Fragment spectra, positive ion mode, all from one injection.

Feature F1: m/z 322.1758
120.0755:999 = C3H10N3O2+
121.0786:84
219.1473:694 = C13H19N2O+
220.1504:113
223.1063:674 = C11H15N2O3+ (loss of C5H9NO)
224.1109:75
247.1428:249 = C14H19N2O2+ (loss of C2H5NO2)
Result: Likely Val-Phe-Gly, CC(C)C(N)C(=O)NC(Cc1ccccc1)C(=O)NCC(=O)O or a close isomer (C16H23N3O4, [M+H]+). A better scan would help confirm this. RT = 1.1 min.
Possible structures for C16H23N3O4 [M+H]+ (probability): Val-Phe-Gly, CC(C)C(N)C(=O)NC(Cc1ccccc1)C(=O)NCC(=O)O, p=0.72; Phe-Val-Gly, CC(C)C(NC(=O)C(N)Cc1ccccc1)C(=O)NCC(=O)O, p=0.03; something else, p=0.25

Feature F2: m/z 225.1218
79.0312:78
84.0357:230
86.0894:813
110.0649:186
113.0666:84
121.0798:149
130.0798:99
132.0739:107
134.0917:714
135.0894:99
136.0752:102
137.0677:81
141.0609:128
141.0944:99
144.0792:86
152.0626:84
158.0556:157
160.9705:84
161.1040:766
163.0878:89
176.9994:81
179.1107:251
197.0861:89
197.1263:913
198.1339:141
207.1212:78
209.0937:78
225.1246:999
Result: Best ion formula, uncertain: C11H17N2O3+. A better scan would help confirm this. Much of the strong signal is not assigned to this ion. RT = 1.1 min

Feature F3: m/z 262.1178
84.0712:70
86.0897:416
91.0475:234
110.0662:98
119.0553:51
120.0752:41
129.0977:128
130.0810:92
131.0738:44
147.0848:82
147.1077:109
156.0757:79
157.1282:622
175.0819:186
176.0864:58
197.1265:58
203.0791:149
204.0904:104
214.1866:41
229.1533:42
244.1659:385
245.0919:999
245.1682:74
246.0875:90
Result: Best ion formula, uncertain: C13H16N3O3+. Much of the strong signal is not assigned to this ion. RT = 1.1 min

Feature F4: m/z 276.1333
84.0357:170
84.0737:53
120.0752:999 = C3H10N3O2+
121.0782:95
125.0654:42
186.0894:94 = C12H12NO+ (loss of C2H6N2O2)
203.1160:44 = C12H15N2O+ (loss of C2H3NO2)
231.1105:584 = C13H15N2O2+ (loss of CH3NO)
232.1137:62
259.1053:851 = C14H15N2O3+ (loss of NH3)
260.1082:97
276.1346:70 = C14H18N3O3+ precursor
Result: Best ion formula, uncertain: C14H18N3O3+. RT = 1.1 min.
Possible structures for C14H17N3O3 [M+H]+ (probability): Cyclo(S-Phe-S-Gln), NC(=O)CCC1NC(=O)C(Cc2ccccc2)NC1=O, p=0.45; something else, p=0.55

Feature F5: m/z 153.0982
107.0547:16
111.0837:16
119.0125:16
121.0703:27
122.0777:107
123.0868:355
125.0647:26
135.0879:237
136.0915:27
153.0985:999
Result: Losses from the precursor: H2O to 135.0879, CH2O to 123.0868. RT = 1.1 min

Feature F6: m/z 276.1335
84.0376:124
120.0754:821 = C3H10N3O2+
121.0788:79
186.0886:65
231.1112:602 = C13H15N2O2+ (loss of CH3NO)
232.1130:81
259.1062:999 = C14H15N2O3+ (loss of NH3)
260.1101:151
276.1320:46 = C14H18N3O3+ precursor
Result: Best ion formula, uncertain: C14H18N3O3+. RT = 1.2 min.
Possible structures for C14H17N3O3 [M+H]+ (probability): Cyclo(S-Phe-S-Gln), NC(=O)CCC1NC(=O)C(Cc2ccccc2)NC1=O, p=0.45; something else, p=0.55

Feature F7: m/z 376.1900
84.0727:164
86.0889:583
102.0485:180
116.0673:109
120.0752:379 = C3H10N3O2+
125.0666:259
129.0967:285
153.0960:104
157.0936:106
159.1085:126
171.1091:124
181.1305:107
182.0629:95 = C9H12NOS+
205.1185:230 = C8H17N2O4+
229.1522:477 = C11H21N2O3+
233.1276:245 = C13H17N2O2+
239.1371:155 = C12H19N2O3+
261.1242:203
267.1327:378 = C13H19N2O4+
268.1393:107 = C13H20N2O4+•
270.1790:163 = C13H24N3O3+
312.1911:737 = C15H26N3O4+ (loss of CH4OS)
348.0609:143
357.1788:101
358.1812:540 = C16H28N3O4S+ (loss of H2O)
359.1732:112
374.2792:173
376.1880:999 = C16H30N3O5S+ precursor
Result: C16H30N3O5S+; most likely C16H29N3O5S as [M+H]+. No structure assigned. A better scan would help confirm this. RT = 1.2 min

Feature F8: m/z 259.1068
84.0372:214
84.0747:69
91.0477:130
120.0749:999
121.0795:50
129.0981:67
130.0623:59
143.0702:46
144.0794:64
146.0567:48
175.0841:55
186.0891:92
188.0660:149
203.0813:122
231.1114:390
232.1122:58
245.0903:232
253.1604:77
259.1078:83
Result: Best ion formula, uncertain: C14H15N2O3+. A better scan would help confirm this. Much of the strong signal is not assigned to this ion. RT = 1.2 min

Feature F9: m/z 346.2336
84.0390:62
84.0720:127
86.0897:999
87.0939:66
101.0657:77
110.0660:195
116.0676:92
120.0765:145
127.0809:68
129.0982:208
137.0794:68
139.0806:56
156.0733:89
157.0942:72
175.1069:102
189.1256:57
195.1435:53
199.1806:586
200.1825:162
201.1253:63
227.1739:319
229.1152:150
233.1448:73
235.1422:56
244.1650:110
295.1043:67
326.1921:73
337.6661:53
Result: Best ion formula, uncertain: C16H32N3O5+. A better scan would help confirm this. Much of the strong signal is not assigned to this ion. RT = 1.2 min

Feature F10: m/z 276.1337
84.0367:133
120.0753:835 = C3H10N3O2+
121.0780:72
186.0905:44 = C12H12NO+ (loss of C2H6N2O2)
231.1113:643 = C13H15N2O2+ (loss of CH3NO)
232.1141:75
259.1059:999 = C14H15N2O3+ (loss of NH3)
260.1100:173
276.1333:43 = C14H18N3O3+ precursor
Result: Best ion formula, uncertain: C14H18N3O3+. RT = 1.2 min.
Possible structures for C14H17N3O3 [M+H]+ (probability): Cyclo(S-Phe-S-Gln), NC(=O)CCC1NC(=O)C(Cc2ccccc2)NC1=O, p=0.45; something else, p=0.55

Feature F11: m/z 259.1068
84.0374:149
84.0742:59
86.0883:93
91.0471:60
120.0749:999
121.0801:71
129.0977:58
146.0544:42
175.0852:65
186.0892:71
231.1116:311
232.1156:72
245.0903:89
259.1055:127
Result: Best ion formula, uncertain: C14H15N2O3+. A better scan would help confirm this. Much of the strong signal is not assigned to this ion. RT = 1.2 min

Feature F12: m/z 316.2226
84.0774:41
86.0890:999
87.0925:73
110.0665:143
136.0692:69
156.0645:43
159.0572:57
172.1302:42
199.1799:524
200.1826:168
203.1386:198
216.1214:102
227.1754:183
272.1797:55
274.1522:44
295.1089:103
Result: Best ion formula, uncertain: C15H30N3O4+. A better scan would help confirm this. Much of the strong signal is not assigned to this ion. RT = 1.2 min

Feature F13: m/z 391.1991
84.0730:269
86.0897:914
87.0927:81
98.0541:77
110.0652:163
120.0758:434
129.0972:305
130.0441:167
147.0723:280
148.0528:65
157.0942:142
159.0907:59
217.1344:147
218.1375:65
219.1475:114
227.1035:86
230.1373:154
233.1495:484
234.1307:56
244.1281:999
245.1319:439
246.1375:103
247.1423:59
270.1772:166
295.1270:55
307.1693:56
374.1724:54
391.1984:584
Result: Best ion formula, uncertain: C22H28N2NaO3+. Much of the strong signal is not assigned to this ion. RT = 1.2 min

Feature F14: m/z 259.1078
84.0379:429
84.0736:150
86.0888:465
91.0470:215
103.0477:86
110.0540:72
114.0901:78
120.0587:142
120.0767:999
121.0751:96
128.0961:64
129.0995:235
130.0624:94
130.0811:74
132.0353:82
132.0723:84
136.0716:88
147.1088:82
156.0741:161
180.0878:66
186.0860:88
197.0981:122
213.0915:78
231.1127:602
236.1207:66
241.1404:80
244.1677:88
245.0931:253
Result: Best ion formula, uncertain: C14H15N2O3+. RT = 1.2 min

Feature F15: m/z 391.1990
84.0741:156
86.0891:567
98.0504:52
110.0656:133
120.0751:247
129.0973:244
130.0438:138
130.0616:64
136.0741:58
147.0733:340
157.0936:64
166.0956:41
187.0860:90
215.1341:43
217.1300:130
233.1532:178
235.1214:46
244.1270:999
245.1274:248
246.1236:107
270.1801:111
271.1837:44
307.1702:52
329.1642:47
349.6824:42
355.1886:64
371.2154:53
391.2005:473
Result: Best ion formula, uncertain: C22H28N2NaO3+. RT = 1.2 min

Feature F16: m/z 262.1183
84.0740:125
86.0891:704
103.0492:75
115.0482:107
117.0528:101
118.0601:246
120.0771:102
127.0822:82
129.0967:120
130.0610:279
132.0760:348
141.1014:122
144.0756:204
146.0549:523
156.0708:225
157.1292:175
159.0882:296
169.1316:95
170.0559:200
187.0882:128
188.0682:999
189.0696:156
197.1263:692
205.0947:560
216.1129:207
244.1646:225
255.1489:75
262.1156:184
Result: Best ion formula, uncertain: C13H16N3O3+. May be an in-source fragment. Much of the strong signal is not assigned to this ion. RT = 1.2 min

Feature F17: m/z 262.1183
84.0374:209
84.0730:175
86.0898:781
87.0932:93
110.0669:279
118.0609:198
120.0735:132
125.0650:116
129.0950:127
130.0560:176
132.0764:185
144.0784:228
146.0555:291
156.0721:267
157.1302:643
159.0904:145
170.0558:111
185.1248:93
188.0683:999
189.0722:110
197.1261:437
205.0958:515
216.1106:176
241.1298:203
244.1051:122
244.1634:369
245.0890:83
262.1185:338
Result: Composition C13H16N3O3+; not identified further. May be an in-source fragment. Much of the strong signal is not assigned to this ion. RT = 1.3 min

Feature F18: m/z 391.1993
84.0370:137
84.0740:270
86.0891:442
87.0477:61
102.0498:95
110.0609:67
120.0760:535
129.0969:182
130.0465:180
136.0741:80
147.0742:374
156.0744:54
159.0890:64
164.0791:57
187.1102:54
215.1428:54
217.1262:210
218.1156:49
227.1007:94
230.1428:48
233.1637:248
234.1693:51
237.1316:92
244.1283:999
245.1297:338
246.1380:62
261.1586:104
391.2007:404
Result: Best ion formula, uncertain: C22H28N2NaO3+. RT = 1.3 min

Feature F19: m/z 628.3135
84.0735:27
104.0471:110
129.0975:27
130.0818:30
147.1094:57
148.1131:9
155.0785:13
226.1558:22
238.1171:11 = C11H16N3O3+
244.1644:196 = C11H22N3O3+
245.1675:17
314.1176:59
315.1232:10
315.2025:16 = C14H27N4O4+
628.3135:999 = C27H46N7O8S+ precursor
Result: C27H46N7O8S+; most likely C27H45N7O8S as [M+H]+. No structure assigned. Likely class: Polypeptides. A better scan would help confirm this. RT = 1.3 min.
Possible structures for C27H45N7O8S [M+H]+ (probability): CSCCC(NC(=O)C(C)NC(=O)C1CCC(=O)N1)C(=O)NC(C)C(=O)N1CCCC1C(=O)NC(CCCCN)C(=O)O (in silico), p=0.16; something else, p=0.84

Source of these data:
Species named by the depositors: Homo sapiens
Mass spectrometer: maXis
Strain: Corynebacterium sp. HFH0082
Medium: tryptic soy broth
Material: culture supernatant
Method: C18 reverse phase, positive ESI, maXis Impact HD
Setting: aerobic
Extract: SPE, 100% methanol elution
Study: HMP cultures full set
